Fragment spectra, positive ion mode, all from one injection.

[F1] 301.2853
301.2827 100 precursor
240.2304 75 C15H30NO+
241.2373 8
113.0601 7 C6H9O2+
299.1750 5
285.1910 5
240.1268 5
202.8544 4
282.2054 4
184.1710 4 C11H22NO+
137.0576 3
243.1206 3
177.0021 3
265.1465 2
Call: Likely formula C17H36N2O2 ([M+H]+, ion C17H37N2O2+). A better scan would help confirm this. Confidence 0.84. Retention 289 s.
Possible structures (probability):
- lauramidopropyl dimethylamine oxide, CCCCCCCCCCCC(=O)NCCC[N+](C)(C)[O-] as [M+H]+: 0.29
- N-[3-(2-hydroxyethylamino)propyl]dodecanamide, CCCCCCCCCCCC(=O)NCCCNCCO as [M+H]+: 0.04
- N-[3-(2-aminoethoxy)propyl]dodecanamide, CCCCCCCCCCCC(=O)NCCCOCCN as [M+H]+: 0.04
- N-[2-(2-hydroxyethylamino)ethyl]tridecanamide, CCCCCCCCCCCCC(=O)NCCNCCO as [M+H]+: 0.04
- 3-(dodecanoylamino)propyl-hydroxy-dimethylazanium, CCCCCCCCCCCC(=O)NCCC[N+](C)(C)O as [M]+: 0.03
- not listed: 0.56

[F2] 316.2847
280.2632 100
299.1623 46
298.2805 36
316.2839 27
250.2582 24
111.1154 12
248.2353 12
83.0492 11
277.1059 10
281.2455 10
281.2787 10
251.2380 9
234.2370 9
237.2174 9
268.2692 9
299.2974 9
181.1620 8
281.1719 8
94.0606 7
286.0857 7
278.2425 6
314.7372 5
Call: Best ion formula, uncertain: C18H38NO3+. Retention 290 s.

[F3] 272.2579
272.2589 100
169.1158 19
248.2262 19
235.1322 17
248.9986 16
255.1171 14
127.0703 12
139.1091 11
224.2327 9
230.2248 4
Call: Best ion formula, uncertain: C16H34NO2+. Retention 294 s.

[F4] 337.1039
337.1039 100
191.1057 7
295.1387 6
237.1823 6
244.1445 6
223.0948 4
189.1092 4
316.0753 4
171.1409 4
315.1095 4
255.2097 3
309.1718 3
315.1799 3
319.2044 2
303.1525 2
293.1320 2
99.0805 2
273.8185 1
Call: Ion formula C18H18NaO5+; adduct and structure open. Another ion of the same compound would help confirm this. Retention 296 s.

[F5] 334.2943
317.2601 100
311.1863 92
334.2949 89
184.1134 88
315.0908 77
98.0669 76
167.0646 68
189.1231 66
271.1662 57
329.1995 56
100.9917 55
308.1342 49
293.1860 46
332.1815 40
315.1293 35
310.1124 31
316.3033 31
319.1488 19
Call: Best ion formula, uncertain: C18H40NO4+. A better scan would help confirm this. Some main peaks are unassigned, so the spectrum may be mixed. Retention 296 s.

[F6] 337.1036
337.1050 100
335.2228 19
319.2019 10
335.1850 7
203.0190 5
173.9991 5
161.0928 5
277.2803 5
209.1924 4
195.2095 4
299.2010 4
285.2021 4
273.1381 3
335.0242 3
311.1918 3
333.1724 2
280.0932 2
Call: Best ion formula, uncertain: C18H18NaO5+. Another ion of the same compound would help confirm this. Retention 297 s.

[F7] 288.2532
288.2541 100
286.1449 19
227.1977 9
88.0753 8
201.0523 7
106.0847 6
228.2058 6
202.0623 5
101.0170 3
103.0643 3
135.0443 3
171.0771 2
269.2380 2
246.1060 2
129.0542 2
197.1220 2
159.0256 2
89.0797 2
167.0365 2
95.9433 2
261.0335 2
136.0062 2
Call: Best ion formula, uncertain: C16H34NO3+. Retention 298 s.

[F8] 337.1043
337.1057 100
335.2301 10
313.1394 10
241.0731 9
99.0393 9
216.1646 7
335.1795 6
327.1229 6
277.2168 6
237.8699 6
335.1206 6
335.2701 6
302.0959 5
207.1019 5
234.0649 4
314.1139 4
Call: Ion formula C18H18NaO5+; adduct and structure open. Another ion of the same compound would help confirm this. Retention 298 s.

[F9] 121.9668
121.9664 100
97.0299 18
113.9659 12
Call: Reads as inorganic or metal-containing ion. A better scan would help confirm this. Confidence 0.73. Retention 299 s.

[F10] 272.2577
254.2467 100 C16H32NO+
255.2514 21
272.2575 15 precursor
183.1788 4
236.2377 3
Call: A weak lead: SPB 16:1;O2, C16H33NO2, [M+H]+. Confidence 0.50. Retention 301 s.

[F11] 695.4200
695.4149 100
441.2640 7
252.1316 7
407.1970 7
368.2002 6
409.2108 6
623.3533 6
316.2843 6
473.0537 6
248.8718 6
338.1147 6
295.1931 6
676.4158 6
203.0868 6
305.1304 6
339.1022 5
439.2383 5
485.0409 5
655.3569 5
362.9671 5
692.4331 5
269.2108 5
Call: Ion formula C32H64NaO14+; adduct and structure open. Another ion of the same compound would help confirm this. Retention 304 s.

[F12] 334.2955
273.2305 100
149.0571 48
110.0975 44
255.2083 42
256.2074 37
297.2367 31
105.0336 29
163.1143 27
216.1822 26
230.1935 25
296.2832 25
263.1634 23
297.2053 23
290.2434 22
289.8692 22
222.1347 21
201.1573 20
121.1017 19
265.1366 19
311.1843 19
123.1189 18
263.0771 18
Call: Small ions: 121.1017 C9H13+, 110.0975 C7H12N+. Retention 306 s.

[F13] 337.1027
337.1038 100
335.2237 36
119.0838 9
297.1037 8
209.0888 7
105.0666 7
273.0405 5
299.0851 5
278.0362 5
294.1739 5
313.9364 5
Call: Best ion formula, uncertain: C18H18NaO5+. Another ion of the same compound would help confirm this. Retention 307 s.

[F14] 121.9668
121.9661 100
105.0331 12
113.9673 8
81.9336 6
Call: Reads as inorganic or metal-containing ion. Confidence 0.80. Retention 307 s.

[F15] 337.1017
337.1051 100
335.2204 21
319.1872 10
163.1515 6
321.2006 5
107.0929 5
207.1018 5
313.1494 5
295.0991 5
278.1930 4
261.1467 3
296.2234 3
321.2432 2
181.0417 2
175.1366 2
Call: Best ion formula, uncertain: C18H18NaO5+. Another ion of the same compound would help confirm this. Retention 308 s.

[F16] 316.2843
254.2464 100 C16H32NO+
316.2840 52 precursor
255.2521 22
298.2748 22 C18H36NO2+
149.0602 21
280.2577 11
280.2752 9
105.1017 6
305.1367 6
299.2786 6
278.2451 5
271.1910 5
217.1434 5
221.1088 5
246.2362 4
281.2663 4
111.1164 4
122.1042 4
197.1898 4
257.1772 4
314.1534 3
287.1902 3
Call: Likely formula C18H37NO3 ([M+H]+, ion C18H38NO3+). Confidence 0.71. Retention 311 s.
Possible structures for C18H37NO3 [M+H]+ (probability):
- N-[2-(2-hydroxyethoxy)ethyl]tetradecanamide, CCCCCCCCCCCCCC(=O)NCCOCCO: 0.14
- Prosopine, CC(O)CCCCCCCCCCC1CCC(O)C(CO)N1: 0.04
- 15-(3-hydroxypropylamino)pentadecanoic acid, O=C(O)CCCCCCCCCCCCCCNCCCO: 0.04
- not listed: 0.78

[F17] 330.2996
294.2789 100 C19H36NO+
330.3014 40 precursor
312.2885 37 C19H38NO2+
295.2823 21
264.2704 13 C18H34N+
148.9880 8
313.2902 7
293.2635 6
265.2685 4
95.0846 4 C7H11+
292.2619 4
Call: Ion formula C19H40NO3+; adduct and structure open. A better scan would help confirm this. Confidence 0.95. Retention 312 s.

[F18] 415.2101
119.0857 100 C9H11+
135.0783 26
415.2084 22 precursor
211.1702 15 C13H23O2+
247.1789 14
225.1400 10
136.0896 9
158.0473 8
239.9402 8
291.1769 8
112.1185 8
107.0882 8
120.0861 8
245.9453 8
133.0589 7
375.0474 7
299.1623 7 C19H23O3+
337.2397 6
410.1272 6
245.1856 6
234.1060 6
295.1223 6
Call: Likely formula C24H30O6 ([M+H]+, ion C24H31O6+). Confidence 0.83. Retention 315 s.

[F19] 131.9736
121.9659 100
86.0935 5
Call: Reads as inorganic or metal-containing ion. A better scan would help confirm this. Confidence 0.77. Retention 317 s.

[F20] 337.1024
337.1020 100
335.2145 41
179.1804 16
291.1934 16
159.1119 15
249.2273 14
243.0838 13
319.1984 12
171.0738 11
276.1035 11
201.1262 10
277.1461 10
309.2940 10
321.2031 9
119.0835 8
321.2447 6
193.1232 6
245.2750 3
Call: Best ion formula, uncertain: C18H18NaO5+. Another ion of the same compound would help confirm this. Retention 322 s.

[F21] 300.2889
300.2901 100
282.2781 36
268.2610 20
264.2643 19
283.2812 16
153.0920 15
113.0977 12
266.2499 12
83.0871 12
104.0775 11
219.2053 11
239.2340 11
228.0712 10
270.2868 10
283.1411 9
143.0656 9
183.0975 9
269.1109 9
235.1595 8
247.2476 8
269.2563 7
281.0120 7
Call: Likely formula C18H37NO2 ([M+H]+, ion C18H38NO2+). Retention 323 s.

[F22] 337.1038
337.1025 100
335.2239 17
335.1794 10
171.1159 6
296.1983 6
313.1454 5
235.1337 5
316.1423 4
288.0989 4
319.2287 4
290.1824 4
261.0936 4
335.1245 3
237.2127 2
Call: Best ion formula, uncertain: C18H18NaO5+. Another ion of the same compound would help confirm this. Retention 324 s.

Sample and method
Organism or sample type: Homo sapiens
Instrument: maXis
Preparation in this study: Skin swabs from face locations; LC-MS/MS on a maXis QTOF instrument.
Material: facial skin swab
Treatment: Colgate facial cleanser
Time: day 14, 84 hours after use
Data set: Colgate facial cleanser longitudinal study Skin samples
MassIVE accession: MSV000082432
